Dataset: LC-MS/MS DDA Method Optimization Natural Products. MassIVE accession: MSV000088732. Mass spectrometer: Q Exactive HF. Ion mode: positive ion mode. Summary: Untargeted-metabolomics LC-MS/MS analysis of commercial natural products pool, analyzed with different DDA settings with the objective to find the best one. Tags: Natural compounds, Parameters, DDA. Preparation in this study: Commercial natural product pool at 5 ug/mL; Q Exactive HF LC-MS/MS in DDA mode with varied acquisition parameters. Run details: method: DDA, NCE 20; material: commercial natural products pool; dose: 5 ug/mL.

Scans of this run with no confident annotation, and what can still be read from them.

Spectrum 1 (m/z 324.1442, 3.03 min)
	'74.0972': 46 C4H12N+
	'111.0444': 535 C6H7O2+
	'125.0597': 53 C7H9O2+ (C9H13NO4 lost)
	'162.0762': 279 C6H12NO4+ (C10H10O2 lost)
	'163.1078': 999
	'200.0916': 211 C9H14NO4+ (C7H8O2 lost)
	'205.1181': 78
	'274.1069': 47 C15H16NO4+ (CH6O2 lost)
	'306.1334': 135 C16H20NO5+ (H2O lost)
	'324.1436': 481 C16H22NO6+ (precursor)
Call: Ion formula probably C16H22NO6+. Confidence 0.70.

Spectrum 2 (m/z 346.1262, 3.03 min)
	'74.0971': 64 C4H12N+
	'106.0655': 305 C7H8N+
	'132.9966': 43
	'144.9241': 53
	'211.0720': 104
	'301.1181': 60
	'329.1136': 82
	'346.1261': 999 C16H21NNaO6+ (precursor)
Call: Ion formula probably C16H21NNaO6+. This ion alone may not settle the call. Confidence 0.69.

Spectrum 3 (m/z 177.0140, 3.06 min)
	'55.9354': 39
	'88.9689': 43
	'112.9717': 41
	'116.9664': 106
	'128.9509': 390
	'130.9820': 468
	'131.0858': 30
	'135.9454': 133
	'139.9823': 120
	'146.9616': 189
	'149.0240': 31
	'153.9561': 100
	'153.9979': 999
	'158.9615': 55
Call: Reads as inorganic or metal-containing ion. Confidence 0.80.

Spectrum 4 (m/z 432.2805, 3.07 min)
	'89.0603': 798 C4H9O2+
	'131.0707': 32
	'133.0861': 999 C6H13O3+
	'177.1122': 395 C8H17O4+
	'221.1387': 67 C10H21O5+
	'265.1652': 31
	'327.2019': 39
	'371.2270': 51 C16H35O9+ (C2H7NO lost)
	'415.2541': 329 C18H39O10+ (NH3 lost)
Call: Likely Nonaethylene glycol, OCCOCCOCCOCCOCCOCCOCCOCCOCCO (C18H38O10, [M+NH4]+). Class: Organooxygen compounds. Confidence 0.88.
Structure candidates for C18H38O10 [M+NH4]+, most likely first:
- Nonaethylene glycol, OCCOCCOCCOCCOCCOCCOCCOCCOCCO (0.88)
- none of these (0.12)

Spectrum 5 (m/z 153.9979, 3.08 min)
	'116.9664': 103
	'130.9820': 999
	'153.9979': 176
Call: Reads as inorganic or metal-containing ion. Confidence 0.80.

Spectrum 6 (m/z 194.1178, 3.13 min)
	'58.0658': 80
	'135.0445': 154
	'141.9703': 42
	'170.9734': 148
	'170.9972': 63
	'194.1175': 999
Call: C11H16NO2+; most likely C11H15NO2 as [M+H]+. No structure assigned.

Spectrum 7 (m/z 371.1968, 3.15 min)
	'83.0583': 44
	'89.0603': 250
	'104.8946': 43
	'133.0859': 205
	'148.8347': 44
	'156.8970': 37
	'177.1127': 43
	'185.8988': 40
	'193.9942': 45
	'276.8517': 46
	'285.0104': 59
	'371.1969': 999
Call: C21H27N2O4+; most likely C21H26N2O4 as [M+H]+. No structure assigned. A better scan would help confirm this. Confidence 0.91.
Structure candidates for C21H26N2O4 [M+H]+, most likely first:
- COC(=O)C1C(O)CCC2CN3CCC4(O)C(=Nc5ccccc54)C3CC21 (0.16)
- COC(=O)C1C(O)CCC2CN3CCC4(Nc5ccccc5C4=O)C3CC21 (0.10)
- CCC1CN2CCC3(O)C(=Nc4ccccc43)C2CC1C(=COC)C(=O)O (0.06)
- COC(=O)C1C(O)CCC2CN3CCc4c(n(O)c5ccccc45)C3CC21 (0.03)
- none of these (0.65)

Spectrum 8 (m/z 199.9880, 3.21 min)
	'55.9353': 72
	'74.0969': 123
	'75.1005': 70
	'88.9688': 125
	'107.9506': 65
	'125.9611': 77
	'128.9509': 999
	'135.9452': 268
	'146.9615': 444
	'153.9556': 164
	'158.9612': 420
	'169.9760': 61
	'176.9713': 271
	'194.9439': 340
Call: Reads as inorganic or metal-containing ion. Confidence 0.80.

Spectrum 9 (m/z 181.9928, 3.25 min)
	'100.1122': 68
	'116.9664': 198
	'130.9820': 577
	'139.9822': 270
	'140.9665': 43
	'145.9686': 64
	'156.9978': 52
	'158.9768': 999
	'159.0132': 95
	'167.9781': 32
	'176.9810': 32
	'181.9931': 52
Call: Reads as inorganic or metal-containing ion. Confidence 0.80.

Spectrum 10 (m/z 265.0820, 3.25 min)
	'164.0345': 274 C8H6NO3+ (C4H7NO2 lost)
	'200.9851': 33
	'237.0870': 999 C11H13N2O4+ (CO lost)
	'237.1278': 58
	'247.0706': 30
	'265.0811': 409 C12H13N2O5+ (precursor)
Call: C12H13N2O5+; most likely C12H12N2O5 as [M+H]+. No structure assigned. Confidence 0.71.

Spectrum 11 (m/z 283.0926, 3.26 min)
	'102.0554': 183 C4H8NO2+ (C8H7NO4 lost)
	'120.0659': 82 C4H10NO3+ (C8H5NO3 lost)
	'136.0392': 115 C7H6NO2+ (C5H9NO4 lost)
	'164.0342': 999 C8H6NO3+ (C4H9NO3 lost)
	'182.0450': 81 C8H8NO4+ (C4H7NO2 lost)
	'209.0952': 34
	'237.0872': 101 C11H13N2O4+ (CH2O2 lost)
	'265.0821': 106 C12H13N2O5+ (H2O lost)
	'265.1221': 53
	'283.0930': 61 C12H15N2O6+ (precursor)
Call: Tentatively N-(3-formamido-2-hydroxybenzoyl)-l-threonine, CC(O)C(NC(=O)c1cccc(NC=O)c1O)C(=O)O or a related isomer (C12H14N2O6, [M+H]+). Class: Benzene and substituted derivatives. Confidence 0.50.
Structure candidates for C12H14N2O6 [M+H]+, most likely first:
- N-(3-formamido-2-hydroxybenzoyl)-l-threonine, CC(O)C(NC(=O)c1cccc(NC=O)c1O)C(=O)O (0.35)
- COC(=O)C(CO)NC(=O)c1cccc(NC=O)c1O (0.05)
- CC(OC(=O)c1cccc(NC=O)c1O)C(N)C(=O)O (in silico) (0.04)
- none of these (0.56)

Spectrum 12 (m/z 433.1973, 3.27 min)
	'57.0706': 47 C4H9+
	'71.0862': 90 C5H11+
	'85.1015': 76 C6H13+
	'112.9038': 34
	'119.9144': 33
	'149.0234': 46 C8H5O3+
	'153.0087': 37
	'257.1279': 67 C15H17N2O2+ (C7H12O5 lost)
	'288.1465': 56
	'351.1346': 38
	'383.1602': 272 C21H23N2O5+ (CH6O2 lost)
	'401.1710': 999 C21H25N2O6+ (CH4O lost)
	'415.1870': 189 C22H27N2O6+ (H2O lost)
	'433.1974': 518 C22H29N2O7+ (precursor)
Call: Ion formula probably C22H29N2O7+. Confidence 0.69.
Structure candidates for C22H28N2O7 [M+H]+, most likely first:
- COC12CCC(NC(CC(=O)O)C(=O)O)C3Oc4c(O)ccc5c4C31CCN(C)C2C5 (0.12)
- COC(=O)C1C(CO)C2Cn3c(ccc(C=CC(=O)O)c3=O)C1N2CC1CCOCC1 (in silico) (0.05)
- none of these (0.83)

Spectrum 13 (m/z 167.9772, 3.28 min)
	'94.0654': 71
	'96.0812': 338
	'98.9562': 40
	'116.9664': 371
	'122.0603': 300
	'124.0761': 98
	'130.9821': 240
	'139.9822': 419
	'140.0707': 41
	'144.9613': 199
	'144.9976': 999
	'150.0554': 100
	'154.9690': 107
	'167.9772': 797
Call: Reads as inorganic or metal-containing ion. A better scan would help confirm this. Confidence 0.78.

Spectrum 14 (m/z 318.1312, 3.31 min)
	'164.0683': 21 C7H11NNaO2+ (C8H10O3 lost)
	'208.0581': 237 C8H11NNaO4+ (C7H10O lost)
	'256.1297': 14
	'274.1413': 369 C14H21NNaO3+ (CO2 lost)
	'303.3407': 12
	'318.1313': 999 C15H21NNaO5+ (precursor)
Call: [M+Na]+ of C15H21NO5; best candidate, uncertain: CC12OC(=O)C1(C(O)C1C=CCCC1)NC(=O)C2CCO. Confidence 0.66.
Structure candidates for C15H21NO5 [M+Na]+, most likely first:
- CC12OC(=O)C1(C(O)C1C=CCCC1)NC(=O)C2CCO (0.66)
- CC12OCCC1C(=O)NC2(C(=O)O)C(O)C1C=CCCC1 (0.05)
- none of these (0.29)

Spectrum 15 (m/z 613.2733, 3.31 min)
	'74.0970': 47 C4H12N+
	'208.0576': 34
	'219.9733': 47
	'274.1395': 52
	'318.1315': 999 C15H21NNaO5+
	'336.1407': 83
	'415.2533': 232
	'460.3114': 539
	'488.3415': 167
Call: Ion formula probably C30H42N2NaO10+. A better scan would help confirm this. Confidence 0.82.

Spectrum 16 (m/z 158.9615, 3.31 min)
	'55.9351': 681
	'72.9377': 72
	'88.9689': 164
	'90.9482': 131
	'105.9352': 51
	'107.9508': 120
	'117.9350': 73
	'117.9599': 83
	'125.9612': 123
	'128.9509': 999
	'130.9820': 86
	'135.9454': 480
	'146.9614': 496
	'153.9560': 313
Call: Reads as inorganic or metal-containing ion. Confidence 0.80.

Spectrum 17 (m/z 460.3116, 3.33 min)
	'87.0445': 57 C4H7O2+
	'89.0602': 800 C4H9O2+
	'103.0396': 47 C4H7O3+
	'133.0862': 999 C6H13O3+
	'134.0896': 60
	'177.1124': 469 C8H17O4+
	'216.9756': 149
	'217.0013': 69
	'221.1389': 85 C10H21O5+
	'283.1788': 40
	'303.3232': 67
	'371.2261': 51
	'415.2545': 425 C18H39O10+ (C2H7N lost)
	'460.3104': 109 C20H46NO10+ (precursor)
Call: [M+NH4]+ of C20H42O10; best candidate, uncertain: PEG-10EO, CCOCCOCCOCCOCCOCCOCCOCCOCCOCCO. Class: Organooxygen compounds. Confidence 0.54.
Structure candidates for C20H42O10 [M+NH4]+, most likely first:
- PEG-10EO, CCOCCOCCOCCOCCOCCOCCOCCOCCOCCO (0.54)
- none of these (0.46)

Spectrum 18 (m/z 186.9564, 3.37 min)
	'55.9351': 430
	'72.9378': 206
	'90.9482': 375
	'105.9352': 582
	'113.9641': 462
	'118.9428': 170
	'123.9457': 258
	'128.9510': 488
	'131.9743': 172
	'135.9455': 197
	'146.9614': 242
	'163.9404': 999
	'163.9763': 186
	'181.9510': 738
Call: Reads as inorganic or metal-containing ion. Confidence 0.80.

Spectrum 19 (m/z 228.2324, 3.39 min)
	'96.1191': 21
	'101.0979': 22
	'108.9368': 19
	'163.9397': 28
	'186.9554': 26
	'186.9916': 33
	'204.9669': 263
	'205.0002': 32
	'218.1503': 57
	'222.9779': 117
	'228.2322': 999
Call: Ion formula probably C14H30NO+. A better scan would help confirm this.

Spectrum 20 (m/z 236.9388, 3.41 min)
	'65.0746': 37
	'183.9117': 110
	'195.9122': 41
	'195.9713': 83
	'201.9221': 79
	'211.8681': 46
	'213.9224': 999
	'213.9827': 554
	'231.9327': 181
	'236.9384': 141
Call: Reads as inorganic or metal-containing ion. Confidence 0.80.

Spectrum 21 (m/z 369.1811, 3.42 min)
	'68.0209': 31
	'70.0047': 49
	'168.1018': 442 C9H14NO2+
	'217.9719': 142
	'252.1019': 42 C16H14NO2+ (C5H11NO2 lost)
	'284.1296': 64
	'303.3279': 57
	'309.1572': 39
	'369.1806': 999 C21H25N2O4+ (precursor)
Call: C21H25N2O4+; most likely C21H24N2O4 as [M+H]+. No structure assigned. Confidence 0.74.

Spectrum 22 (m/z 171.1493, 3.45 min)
	'55.0550': 29 C4H7+ (C5H12N2O lost)
	'72.0450': 339 C3H6NO+ (C6H13N lost)
	'83.0860': 90 C6H11+ (C3H8N2O lost)
	'89.0714': 719 C3H9N2O+ (C6H10 lost)
	'89.9403': 51
	'100.1125': 41 C6H14N+ (C3H5NO lost)
	'107.9508': 33
	'125.9608': 27
	'130.9664': 117
	'142.1467': 22
	'148.9770': 277
	'171.1492': 999 C9H19N2O+ (precursor)
Call: [M+H]+ of C9H18N2O; best candidate, uncertain: 3-Cyclohexyl-1,1-dimethylurea, CN(C)C(=O)NC1CCCCC1. Confidence 0.58.
Structure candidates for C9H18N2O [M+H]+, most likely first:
- 3-Cyclohexyl-1,1-dimethylurea, CN(C)C(=O)NC1CCCCC1 (0.58)
- none of these (0.42)

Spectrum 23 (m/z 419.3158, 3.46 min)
	'57.0705': 373 C4H9+
	'71.0861': 999 C5H11+
	'85.1017': 593 C6H13+
	'127.1482': 122 C9H19+
	'149.0235': 685 C8H5O3+
	'266.0601': 71
	'344.7776': 62
	'407.3171': 65
Call: C26H43O4+; most likely C26H42O4 as [M+H]+. No structure assigned. Class: Benzene and substituted derivatives. Confidence 0.97.
Structure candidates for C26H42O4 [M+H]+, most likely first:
- Diisononyl phthalate, CC(C)CCCCCCOC(=O)c1ccccc1C(=O)OCCCCCCC(C)C (0.30)
- Bis(3,5,5-trimethylhexyl) phthalate, CC(CCOC(=O)c1ccccc1C(=O)OCCC(C)CC(C)(C)C)CC(C)(C)C (0.05)
- bis(2,4-dimethylheptyl) benzene-1,2-dicarboxylate, CCCC(C)CC(C)COC(=O)c1ccccc1C(=O)OCC(C)CC(C)CCC (0.03)
- none of these (0.62)

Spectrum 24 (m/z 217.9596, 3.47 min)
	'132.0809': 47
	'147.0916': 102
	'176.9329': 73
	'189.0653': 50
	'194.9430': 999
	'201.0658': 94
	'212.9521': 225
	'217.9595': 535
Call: Reads as inorganic or metal-containing ion. Confidence 0.80.

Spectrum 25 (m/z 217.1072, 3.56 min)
	'89.0600': 102 C4H9O2+ (C6H8O3 lost)
	'98.0604': 64
	'101.0601': 33 C5H9O2+ (C5H8O3 lost)
	'111.0443': 323 C6H7O2+ (C4H10O3 lost)
	'129.0546': 93 C6H9O3+ (C4H8O2 lost)
	'155.0704': 739 C8H11O3+ (C2H6O2 lost)
	'167.1024': 26
	'172.0589': 157
	'173.0133': 44
	'173.0809': 771 C8H13O4+ (C2H4O lost)
	'193.9470': 54
	'194.9423': 73
	'199.0966': 111 C10H15O4+ (H2O lost)
	'217.1065': 999 C10H17O5+ (precursor)
Call: [M+H]+ of C10H16O5; best candidate, uncertain: Lactone G (AA-DEG), O=C1CCCCC(=O)OCCOCCO1. Confidence 0.60.
Structure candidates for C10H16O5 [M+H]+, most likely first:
- Lactone G (AA-DEG), O=C1CCCCC(=O)OCCOCCO1 (0.60)
- none of these (0.40)

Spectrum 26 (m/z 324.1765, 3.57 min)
	'74.0970': 77 C4H12N+
	'128.1270': 31
	'144.0809': 168 C10H10N+ (C2H16N2O7 lost)
	'145.0845': 180
	'162.0762': 293 C6H12NO4+ (C6H14N2O3 lost)
	'163.1080': 999 C6H15N2O3+ (C6H11NO4 lost)
	'173.1071': 72 C11H13N2+ (CH13NO7 lost)
	'174.1103': 43
	'205.1187': 101 C8H17N2O4+ (C4H9NO3 lost)
	'324.1784': 584 C12H26N3O7+ (precursor)
Call: C12H26N3O7+; most likely C12H25N3O7 as [M+H]+. No structure assigned. Class: Organooxygen compounds. Confidence 0.91.
Structure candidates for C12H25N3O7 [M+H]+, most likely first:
- 4-O-(6-Amino-6-deoxy-glucopyranosyl)-2-deoxy-streptamine, NCC1OC(OC2C(N)CC(N)C(O)C2O)C(O)C(O)C1O (0.28)
- Paromamine, NC1CC(N)C(OC2OC(CO)C(O)C(O)C2N)C(O)C1O (0.24)
- Tobramycin, fragment AB or degraded, NC1CC(N)C(OC2OC(CO)C(O)C(N)C2O)C(O)C1O (0.04)
- none of these (0.44)

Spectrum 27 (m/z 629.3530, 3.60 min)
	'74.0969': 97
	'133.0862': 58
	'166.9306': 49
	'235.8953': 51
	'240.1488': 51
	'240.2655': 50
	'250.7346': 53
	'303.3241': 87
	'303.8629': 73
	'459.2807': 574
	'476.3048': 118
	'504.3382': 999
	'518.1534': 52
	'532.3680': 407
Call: Low-mass fragments fit 133.0862 C6H13O3+, 74.0969 C4H12N+. No formula scored well. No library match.

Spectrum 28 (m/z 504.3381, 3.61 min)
	'69.0583': 32
	'89.0602': 724 C4H9O2+
	'93.0115': 40
	'131.0704': 52 C6H11O3+
	'133.0860': 999 C6H13O3+
	'177.1121': 447 C8H17O4+
	'221.1384': 84 C10H21O5+
	'303.3162': 40
	'459.2800': 355 C20H43O11+ (C2H7N lost)
	'504.3406': 208 C22H50NO11+ (precursor)
Call: [M+NH4]+ of C22H46O11; best candidate, uncertain: CCOCCOCCOCCOCCOCCOCCOCCOCCOCCOCCO. Class: Organooxygen compounds. Confidence 0.63.
Structure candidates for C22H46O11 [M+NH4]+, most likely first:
- CCOCCOCCOCCOCCOCCOCCOCCOCCOCCOCCO (0.63)
- OCCOCCOCCOCCOCCCCOCCOCCOCCOCCOCCO (0.03)
- none of these (0.34)

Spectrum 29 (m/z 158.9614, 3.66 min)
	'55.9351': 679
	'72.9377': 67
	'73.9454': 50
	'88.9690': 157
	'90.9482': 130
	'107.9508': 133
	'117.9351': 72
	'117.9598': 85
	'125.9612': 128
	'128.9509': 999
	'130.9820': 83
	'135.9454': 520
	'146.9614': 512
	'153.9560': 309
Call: Reads as inorganic or metal-containing ion. Confidence 0.80.
